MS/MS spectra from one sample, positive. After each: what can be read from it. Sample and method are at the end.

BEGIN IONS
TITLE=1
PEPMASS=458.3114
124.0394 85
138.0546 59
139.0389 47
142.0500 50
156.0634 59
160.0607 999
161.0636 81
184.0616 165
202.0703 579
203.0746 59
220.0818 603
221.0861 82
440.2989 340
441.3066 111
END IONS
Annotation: Losses from the precursor: H2O to 440.2989. By mass alone: 138.0546 C7H8NO2+, 124.0394 C6H6NO2+. No confident formula. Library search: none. It comes off at 453 s.

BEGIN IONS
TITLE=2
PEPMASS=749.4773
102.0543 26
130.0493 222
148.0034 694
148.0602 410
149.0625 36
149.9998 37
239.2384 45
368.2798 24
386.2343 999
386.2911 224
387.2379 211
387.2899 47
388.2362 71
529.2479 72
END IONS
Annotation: [2M+Na]+ of C18H37NO4S; a weak lead is Tau-C16:0, CCCCCCCCCCCCCCCC(=O)NCCS(=O)(=O)O or something close to it. Another ion of the same compound would help confirm this. It comes off at 457 s.
Peak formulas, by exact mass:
  130.0493 = C5H8NO3+
  148.0602 = C5H10NO4+
  386.2343 = C20H36NO4S+
  386.2911 = C22H44NS2+
  387.2899 = C25H39O3+

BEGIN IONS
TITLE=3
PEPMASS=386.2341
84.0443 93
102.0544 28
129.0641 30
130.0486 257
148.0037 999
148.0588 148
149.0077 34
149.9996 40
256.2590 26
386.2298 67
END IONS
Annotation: [M+Na]+ of C18H37NO4S; a weak lead is Tau-C16:0, CCCCCCCCCCCCCCCC(=O)NCCS(=O)(=O)O or something close to it. Likely class: Fatty Acyls. It comes off at 456 s.
Peak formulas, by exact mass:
  84.0443 = C4H6NO+
  130.0486 = C5H8NO3+
  148.0037 = C2H7NNaO3S+
  386.2298 = C18H37NNaO4S+ (precursor)
Candidates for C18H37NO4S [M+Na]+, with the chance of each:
  Tau-C16:0, CCCCCCCCCCCCCCCC(=O)NCCS(=O)(=O)O (0.15)
  not listed (0.85)

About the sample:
MS platform: maXis
Preparation in this study: Fatty acids chemically coupled to amines; crude mixtures analysed by LC-MS/MS on a Bruker maXis Q-ToF in positive mode, Kinetex polar C18 column, water/acetonitrile with 0.1% formic acid gradient.
This injection: run type: standard; material: synthetic N-acyl amide mixture from C16:0 fatty acid; method: LC-MS/MS positive mode, maXis Q-ToF
Title: Synthetic mixtures of acyl amides
